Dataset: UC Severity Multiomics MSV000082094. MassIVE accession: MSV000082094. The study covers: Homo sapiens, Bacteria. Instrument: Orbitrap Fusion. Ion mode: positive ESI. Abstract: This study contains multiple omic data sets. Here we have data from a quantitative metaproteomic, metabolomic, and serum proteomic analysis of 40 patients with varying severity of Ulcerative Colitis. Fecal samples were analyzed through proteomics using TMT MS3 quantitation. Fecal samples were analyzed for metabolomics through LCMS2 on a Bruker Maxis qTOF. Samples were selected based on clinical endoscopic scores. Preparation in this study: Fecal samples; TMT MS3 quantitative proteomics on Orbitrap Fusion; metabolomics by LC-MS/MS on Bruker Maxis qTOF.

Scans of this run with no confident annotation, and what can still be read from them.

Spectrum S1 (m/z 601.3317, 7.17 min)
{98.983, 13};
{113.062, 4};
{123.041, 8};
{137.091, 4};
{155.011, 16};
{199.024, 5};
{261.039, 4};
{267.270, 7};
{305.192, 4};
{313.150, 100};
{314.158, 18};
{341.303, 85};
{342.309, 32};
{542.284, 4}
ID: Probably LPI 18:0, C27H53O12P, as [M+H]+.
Fragment ions: 98.983: H4O4P+; 155.011: C3H8O5P+; 199.024: C8H7O6+; 261.039: C13H9O6+; 313.150: C12H25O9+; 341.303: C21H41O3+

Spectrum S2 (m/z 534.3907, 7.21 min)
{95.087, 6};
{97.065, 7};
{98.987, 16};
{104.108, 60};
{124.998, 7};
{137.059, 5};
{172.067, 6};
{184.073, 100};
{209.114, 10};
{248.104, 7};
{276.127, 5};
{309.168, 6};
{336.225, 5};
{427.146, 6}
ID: Likely formula C28H56NO6P ([M+H]+, ion C28H57NO6P+). Likely class: Glycerophospholipids.
Fragment ions: 97.065: C6H9O+; 104.108: C5H14NO+; 137.059: C8H9O2+; 184.073: C5H15NO4P+

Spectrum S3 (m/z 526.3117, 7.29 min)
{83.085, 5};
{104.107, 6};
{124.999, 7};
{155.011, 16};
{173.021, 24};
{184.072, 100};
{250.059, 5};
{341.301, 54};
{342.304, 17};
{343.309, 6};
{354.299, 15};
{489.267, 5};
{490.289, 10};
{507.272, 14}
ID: Ion formula probably C24H49NO9P+. Likely class: Glycerophospholipids.
Fragment ions: 83.085: C6H11+; 104.107: C5H14NO+; 124.999: C2H6O4P+; 173.021: C3H10O6P+; 184.072: C5H15NO4P+; 354.299: C21H40NO3+; 490.289: C24H45NO7P+ loss of 2 H2O

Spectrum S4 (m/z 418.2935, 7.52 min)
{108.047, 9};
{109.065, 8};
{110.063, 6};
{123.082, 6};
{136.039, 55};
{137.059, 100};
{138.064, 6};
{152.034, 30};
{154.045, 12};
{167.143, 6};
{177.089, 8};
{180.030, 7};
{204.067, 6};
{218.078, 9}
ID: A weak lead: FA 18:1 amide of 5-aminosalicylic acid, C25H39NO4, [M+H]+.
Fragment ions: 109.065: C7H9O+; 136.039: C7H6NO2+; 137.059: C8H9O2+; 152.034: C7H6NO3+; 167.143: C11H19O+; 180.030: C8H6NO4+

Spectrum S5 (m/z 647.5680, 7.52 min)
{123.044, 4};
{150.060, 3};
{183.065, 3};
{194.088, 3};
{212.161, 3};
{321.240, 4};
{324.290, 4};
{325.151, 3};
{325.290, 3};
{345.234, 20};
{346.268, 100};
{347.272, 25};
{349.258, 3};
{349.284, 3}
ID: Ion formula probably C40H75N2O4+. This scan alone may not settle the call.

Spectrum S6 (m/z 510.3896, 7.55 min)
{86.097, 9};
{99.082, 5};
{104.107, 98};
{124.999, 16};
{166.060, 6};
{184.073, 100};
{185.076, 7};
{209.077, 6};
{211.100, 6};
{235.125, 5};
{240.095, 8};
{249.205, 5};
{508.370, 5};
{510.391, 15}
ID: Probably LPC O-18:0, C26H56NO6P, as [M+H]+.
Fragment ions: 86.097: C5H12N+; 104.107: C5H14NO+; 124.999: C2H6O4P+; 184.073: C5H15NO4P+; 510.391: C26H57NO6P+ (precursor)

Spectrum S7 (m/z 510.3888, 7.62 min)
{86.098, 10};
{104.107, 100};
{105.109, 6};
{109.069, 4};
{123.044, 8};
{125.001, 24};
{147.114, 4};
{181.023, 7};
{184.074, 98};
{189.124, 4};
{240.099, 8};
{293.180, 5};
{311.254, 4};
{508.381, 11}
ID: Probably LPC O-18:0, C26H56NO6P, as [M+H]+.
Fragment ions: 104.107: C5H14NO+; 123.044: C7H7O2+; 240.099: C8H19NO5P+

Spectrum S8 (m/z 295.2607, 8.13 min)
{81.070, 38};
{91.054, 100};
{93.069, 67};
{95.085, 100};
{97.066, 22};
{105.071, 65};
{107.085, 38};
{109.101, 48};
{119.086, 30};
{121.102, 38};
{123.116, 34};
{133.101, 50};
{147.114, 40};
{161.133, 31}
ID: The ion is C19H35O2+. This scan alone may not settle the call.
Fragment ions: 81.070: C6H9+; 91.054: C7H7+; 93.069: C7H9+; 95.085: C7H11+; 105.071: C8H9+; 107.085: C8H11+; 109.101: C8H13+; 119.086: C9H11+; 123.116: C9H15+; 133.101: C10H13+; 161.133: C12H17+

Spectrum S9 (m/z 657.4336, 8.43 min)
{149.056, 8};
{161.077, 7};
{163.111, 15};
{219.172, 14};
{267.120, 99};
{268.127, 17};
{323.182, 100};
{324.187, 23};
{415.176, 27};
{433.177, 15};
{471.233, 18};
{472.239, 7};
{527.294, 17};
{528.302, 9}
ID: Tentatively CC(C)(C)c1cc(CCC(=O)OCC(CO)(CO)COC(=O)CCc2cc(C(C)(C)C)c(O)c(C(C)(C)C)c2)cc(C(C)(C)C)c1O (C39H60O8, [M+H]+). Likely class: Benzene and substituted derivatives.
Ranked candidates for C39H60O8 [M+H]+: CC(C)(C)c1cc(CCC(=O)OCC(CO)(CO)COC(=O)CCc2cc(C(C)(C)C)c(O)c(C(C)(C)C)c2)cc(C(C)(C)C)c1O, p=62%; CC(C)(C)c1cc(CCC(=O)OCC(C)(COC(=O)CCc2cc(C(C)(C)C)c(O)c(C(C)(C)C)c2)C(O)O)cc(C(C)(C)C)c1O, p=7%; not listed, p=31%
Fragment ions: 163.111: C11H15O+; 219.172: C15H23O+; 267.120: C14H19O5+; 323.182: C18H27O5+; 415.176: C23H27O7+; 471.233: C27H35O7+

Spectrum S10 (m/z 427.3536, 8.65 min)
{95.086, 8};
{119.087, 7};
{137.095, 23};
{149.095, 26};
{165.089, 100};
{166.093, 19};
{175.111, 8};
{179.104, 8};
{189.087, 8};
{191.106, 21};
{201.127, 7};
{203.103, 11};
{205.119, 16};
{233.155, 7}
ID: Ion formula probably C29H47O2+. This scan alone may not settle the call. Much of the strong signal is not assigned to this ion.

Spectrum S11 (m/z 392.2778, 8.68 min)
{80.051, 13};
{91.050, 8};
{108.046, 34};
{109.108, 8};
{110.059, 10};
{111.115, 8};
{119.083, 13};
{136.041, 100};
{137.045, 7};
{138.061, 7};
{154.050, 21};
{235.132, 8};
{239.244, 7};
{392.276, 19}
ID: Ion formula probably C23H38NO4+. Much of the strong signal is not assigned to this ion.

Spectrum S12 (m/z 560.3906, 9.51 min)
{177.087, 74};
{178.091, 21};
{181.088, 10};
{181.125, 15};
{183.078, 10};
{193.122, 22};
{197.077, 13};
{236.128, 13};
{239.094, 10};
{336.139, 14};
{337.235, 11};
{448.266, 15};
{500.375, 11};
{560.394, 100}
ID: Likely formula C31H55NO6 ([M+Na]+, ion C31H55NNaO6+). This scan alone may not settle the call.
Fragment ions: 177.087: C9H14NaO2+; 181.088: C13H11N+•; 183.078: C11H12NaO+; 193.122: C12H17O2+; 197.077: C8H14NaO4+; 236.128: C13H18NO3+; 336.139: C15H23NNaO6+; 448.266: C23H39NNaO6+; 500.375: C31H50NO4+ loss of H5NaO2; 560.394: C31H55NNaO6+ (precursor)

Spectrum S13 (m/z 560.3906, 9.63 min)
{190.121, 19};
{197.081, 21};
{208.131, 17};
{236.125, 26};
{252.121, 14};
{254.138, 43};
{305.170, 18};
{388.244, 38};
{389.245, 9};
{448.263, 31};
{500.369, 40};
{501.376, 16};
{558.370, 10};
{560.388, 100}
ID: Likely formula C31H55NO6 ([M+Na]+, ion C31H55NNaO6+).
Fragment ions: 190.121: C12H16NO+; 197.081: C10H13O4+; 208.131: C10H19NNaO2+; 236.125: C11H19NNaO3+; 254.138: C13H20NO4+; 305.170: C16H26NaO4+; 388.244: C21H35NNaO4+; 448.263: C23H39NNaO6+; 500.369: C29H51NNaO4+ loss of C2H4O2; 560.388: C31H55NNaO6+ (precursor)

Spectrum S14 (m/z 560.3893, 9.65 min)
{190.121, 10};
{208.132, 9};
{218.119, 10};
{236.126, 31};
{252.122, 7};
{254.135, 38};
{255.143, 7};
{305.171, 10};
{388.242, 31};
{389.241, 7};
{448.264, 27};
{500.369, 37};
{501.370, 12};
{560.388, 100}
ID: Ion formula probably C31H55NNaO6+. This ion alone may not settle the call.
Fragment ions: 208.132: C12H18NO2+; 252.122: C13H18NO4+; 254.135: C11H21NNaO4+; 305.171: C16H26NaO4+; 388.242: C21H35NNaO4+; 448.264: C23H39NNaO6+; 500.369: C29H51NNaO4+ loss of C2H4O2; 560.388: C31H55NNaO6+ (precursor)

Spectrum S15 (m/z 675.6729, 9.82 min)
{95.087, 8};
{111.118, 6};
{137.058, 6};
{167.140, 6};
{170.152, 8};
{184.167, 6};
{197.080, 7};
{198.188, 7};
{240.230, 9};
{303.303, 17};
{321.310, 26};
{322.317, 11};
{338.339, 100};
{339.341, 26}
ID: The ion is C44H87N2O2+. This scan alone may not settle the call.
Fragment ions: 137.058: C8H9O2+; 170.152: C10H20NO+; 240.230: C15H30NO+; 303.303: C22H39+; 338.339: C22H44NO+

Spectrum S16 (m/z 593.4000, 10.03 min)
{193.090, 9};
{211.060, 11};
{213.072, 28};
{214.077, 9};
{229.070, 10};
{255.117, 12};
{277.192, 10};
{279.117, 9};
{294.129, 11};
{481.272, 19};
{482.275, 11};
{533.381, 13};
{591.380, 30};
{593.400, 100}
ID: Ion formula probably C32H58NaO8+. This scan alone may not settle the call.

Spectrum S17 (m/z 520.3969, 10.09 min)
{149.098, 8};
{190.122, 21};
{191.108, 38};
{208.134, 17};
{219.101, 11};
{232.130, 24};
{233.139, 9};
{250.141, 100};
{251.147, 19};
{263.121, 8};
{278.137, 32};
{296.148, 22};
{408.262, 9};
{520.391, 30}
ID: Ion formula probably C31H54NO5+. This scan alone may not settle the call.
Fragment ions: 190.122: C12H16NO+; 191.108: C12H15O2+; 208.134: C12H18NO2+; 219.101: C13H15O3+; 233.139: C11H21O5+; 278.137: C15H20NO4+; 296.148: C15H22NO5+

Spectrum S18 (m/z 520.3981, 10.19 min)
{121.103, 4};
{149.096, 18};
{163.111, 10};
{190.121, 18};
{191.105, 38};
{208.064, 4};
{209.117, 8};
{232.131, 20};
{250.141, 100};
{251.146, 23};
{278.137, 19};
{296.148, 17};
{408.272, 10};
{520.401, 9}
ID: Ion formula probably C31H54NO5+. This scan alone may not settle the call.
Fragment ions: 149.096: C10H13O+; 163.111: C11H15O+; 190.121: C12H16NO+; 191.105: C12H15O2+; 209.117: C12H17O3+; 232.131: C14H18NO2+; 250.141: C14H20NO3+; 278.137: C15H20NO4+; 296.148: C15H22NO5+; 408.272: C23H38NO5+; 520.401: C31H54NO5+ (precursor)

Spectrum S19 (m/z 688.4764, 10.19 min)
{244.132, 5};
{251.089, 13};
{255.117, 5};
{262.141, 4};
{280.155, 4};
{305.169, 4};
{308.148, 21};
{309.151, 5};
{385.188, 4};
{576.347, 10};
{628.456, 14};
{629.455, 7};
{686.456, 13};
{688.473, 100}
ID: Precursor loses C2H4O2 to 628.456. No formula scored well. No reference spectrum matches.

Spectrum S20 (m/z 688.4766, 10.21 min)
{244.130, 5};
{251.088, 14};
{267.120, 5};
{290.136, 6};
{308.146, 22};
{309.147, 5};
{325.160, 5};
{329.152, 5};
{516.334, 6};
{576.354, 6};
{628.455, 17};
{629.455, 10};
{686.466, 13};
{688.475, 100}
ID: Precursor loses C2H4O2 to 628.455. No formula scored well. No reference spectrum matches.

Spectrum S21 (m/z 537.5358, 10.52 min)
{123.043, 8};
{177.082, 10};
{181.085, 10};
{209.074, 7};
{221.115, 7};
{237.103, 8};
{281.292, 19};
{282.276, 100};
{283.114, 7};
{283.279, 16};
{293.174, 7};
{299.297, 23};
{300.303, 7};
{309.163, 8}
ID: Ion formula probably C34H69N2O2+. This scan alone may not settle the call. Much of the strong signal is not assigned to this ion.

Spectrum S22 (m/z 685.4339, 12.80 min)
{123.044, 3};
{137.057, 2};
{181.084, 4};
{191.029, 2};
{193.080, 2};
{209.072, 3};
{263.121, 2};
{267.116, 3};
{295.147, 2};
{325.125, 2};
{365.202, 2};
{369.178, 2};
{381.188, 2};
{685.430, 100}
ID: Ion formula probably C42H63NaO4P+. This ion alone may not settle the call.

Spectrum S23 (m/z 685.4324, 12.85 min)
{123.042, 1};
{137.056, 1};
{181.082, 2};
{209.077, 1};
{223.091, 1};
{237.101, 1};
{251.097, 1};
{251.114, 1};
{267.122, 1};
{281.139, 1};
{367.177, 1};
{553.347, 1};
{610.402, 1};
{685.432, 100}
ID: Ion formula probably C42H63NaO4P+. This ion alone may not settle the call.

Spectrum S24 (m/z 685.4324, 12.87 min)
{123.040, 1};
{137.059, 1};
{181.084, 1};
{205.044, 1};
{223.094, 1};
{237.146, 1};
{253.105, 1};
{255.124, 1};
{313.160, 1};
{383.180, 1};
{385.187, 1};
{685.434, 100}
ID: Ion formula probably C42H63NaO4P+. This ion alone may not settle the call.

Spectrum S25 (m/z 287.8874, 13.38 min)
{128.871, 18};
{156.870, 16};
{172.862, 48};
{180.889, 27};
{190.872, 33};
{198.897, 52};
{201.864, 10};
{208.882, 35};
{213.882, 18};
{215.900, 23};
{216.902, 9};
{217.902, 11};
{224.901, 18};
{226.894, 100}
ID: Reads as inorganic or metal-containing ion. This scan alone may not settle the call.
